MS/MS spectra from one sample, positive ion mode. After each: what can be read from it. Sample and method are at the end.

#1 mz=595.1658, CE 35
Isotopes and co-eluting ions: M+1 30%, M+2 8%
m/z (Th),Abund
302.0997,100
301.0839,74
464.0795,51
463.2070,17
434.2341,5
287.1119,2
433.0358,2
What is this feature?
Best ion formula, uncertain: C27H31O15+. This scan alone may not settle the call. Estimated probability 0.88. It comes off at 47.1 min.
Fragment ions: 464.0795 C17H20O15+•; 302.0997 C13H18O8+•

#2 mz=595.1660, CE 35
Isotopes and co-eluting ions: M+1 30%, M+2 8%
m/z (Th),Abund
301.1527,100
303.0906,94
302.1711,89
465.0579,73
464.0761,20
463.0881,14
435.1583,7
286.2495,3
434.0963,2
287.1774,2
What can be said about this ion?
Composition C27H31O15+; not identified further. This scan alone may not settle the call. It comes off at 47.0 min.

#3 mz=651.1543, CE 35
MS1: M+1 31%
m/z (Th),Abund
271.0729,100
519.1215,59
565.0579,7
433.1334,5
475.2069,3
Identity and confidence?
Composition C29H31O17+; not identified further. This scan alone may not settle the call. It comes off at 48.4 min.

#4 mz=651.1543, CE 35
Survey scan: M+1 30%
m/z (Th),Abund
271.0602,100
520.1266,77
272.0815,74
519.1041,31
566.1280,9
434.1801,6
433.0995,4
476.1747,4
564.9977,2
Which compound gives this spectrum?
Composition C29H31O17+; not identified further. This scan alone may not settle the call. It comes off at 48.5 min.

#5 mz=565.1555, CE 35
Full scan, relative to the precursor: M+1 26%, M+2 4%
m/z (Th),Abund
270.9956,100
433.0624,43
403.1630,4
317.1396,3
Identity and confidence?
Best ion formula, uncertain: C26H29O14+. This scan alone may not settle the call. It comes off at 47.4 min.

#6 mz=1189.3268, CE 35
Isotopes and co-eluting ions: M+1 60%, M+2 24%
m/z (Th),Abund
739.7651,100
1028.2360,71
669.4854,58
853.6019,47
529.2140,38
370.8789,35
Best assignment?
Best ion formula, uncertain: C54H61O30+. This scan alone may not settle the call. Some main peaks are unassigned, so the spectrum may be mixed. It comes off at 47.0 min.

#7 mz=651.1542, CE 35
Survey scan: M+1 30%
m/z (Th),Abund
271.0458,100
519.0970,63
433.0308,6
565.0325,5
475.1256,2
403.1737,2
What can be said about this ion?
Composition C29H31O17+; not identified further. This scan alone may not settle the call. Estimated probability 0.97. It comes off at 48.3 min.
Fragment ions: 519.0970 C20H23O16+; 271.0458 C11H11O8+

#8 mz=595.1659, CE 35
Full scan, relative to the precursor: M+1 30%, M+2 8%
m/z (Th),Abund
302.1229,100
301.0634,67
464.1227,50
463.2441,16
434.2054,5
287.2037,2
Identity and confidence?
Best ion formula, uncertain: C27H31O15+. This scan alone may not settle the call. It comes off at 47.2 min.

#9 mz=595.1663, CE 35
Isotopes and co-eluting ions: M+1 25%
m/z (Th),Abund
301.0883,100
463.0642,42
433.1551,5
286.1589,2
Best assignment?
Composition C27H31O15+; not identified further. This scan alone may not settle the call. It comes off at 47.6 min.

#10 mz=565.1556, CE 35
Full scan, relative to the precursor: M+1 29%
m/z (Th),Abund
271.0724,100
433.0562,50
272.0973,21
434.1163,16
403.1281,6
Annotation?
Composition C26H29O14+; not identified further. This scan alone may not settle the call. Some main peaks are unassigned, so the spectrum may be mixed. It comes off at 47.7 min.

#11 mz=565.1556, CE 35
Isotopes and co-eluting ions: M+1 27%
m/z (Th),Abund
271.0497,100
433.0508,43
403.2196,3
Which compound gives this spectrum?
Composition C26H29O14+; not identified further. This scan alone may not settle the call. Some main peaks are unassigned, so the spectrum may be mixed. It comes off at 47.3 min.

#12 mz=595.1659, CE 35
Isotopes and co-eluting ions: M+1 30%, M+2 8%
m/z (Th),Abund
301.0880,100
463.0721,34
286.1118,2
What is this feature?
Best ion formula, uncertain: C27H31O15+. This scan alone may not settle the call. It comes off at 47.2 min.

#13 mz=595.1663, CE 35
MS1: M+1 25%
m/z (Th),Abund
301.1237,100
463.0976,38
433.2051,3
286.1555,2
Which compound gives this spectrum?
Composition C27H31O15+; not identified further. This scan alone may not settle the call. Estimated probability 0.97. It comes off at 47.6 min.
Fragment ions: 301.1237 C21H17O2+

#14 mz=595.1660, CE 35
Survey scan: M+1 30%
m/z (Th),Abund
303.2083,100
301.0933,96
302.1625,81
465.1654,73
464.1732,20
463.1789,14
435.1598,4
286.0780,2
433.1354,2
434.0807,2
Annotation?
Composition C27H31O15+; not identified further. This scan alone may not settle the call. It comes off at 46.8 min.

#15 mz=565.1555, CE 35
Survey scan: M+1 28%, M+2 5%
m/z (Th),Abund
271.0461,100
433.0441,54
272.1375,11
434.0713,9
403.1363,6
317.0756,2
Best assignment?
Composition C26H29O14+; not identified further. This scan alone may not settle the call. Estimated probability 0.95. It comes off at 47.7 min.
Fragment ions: 271.0461 C11H11O8+
Candidates, with the chance of each: 0.21 Apiin, O=c1cc(-c2ccc(O)cc2)oc2cc(OC3OC(CO)C(O)C(O)C3OC3OCC(O)(CO)C3O)cc(O)c12 as [M+H]+; 0.04 Pelargonidin 3-lathyroside, OCC1OC(Oc2cc3c(O)cc(O)cc3[o+]c2-c2ccc(O)cc2)C(OC2OCC(O)C(O)C2O)C(O)C1O as [M]+; 0.75 something else

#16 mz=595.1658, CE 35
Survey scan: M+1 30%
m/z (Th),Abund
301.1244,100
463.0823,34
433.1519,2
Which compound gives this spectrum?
Best ion formula, uncertain: C27H31O15+. This scan alone may not settle the call. It comes off at 47.2 min.

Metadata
Listed for the study as a whole: Petroselinum crispum, blank sample
MS platform: LTQ-FT (Thermo Fisher Scientific)
Run details: tissue: shoot; cultivar: Paramount; organism: Petroselinum crispum; treatment: greenhouse grown, 34S labeled
Dataset: LC-MS analysis of parsley
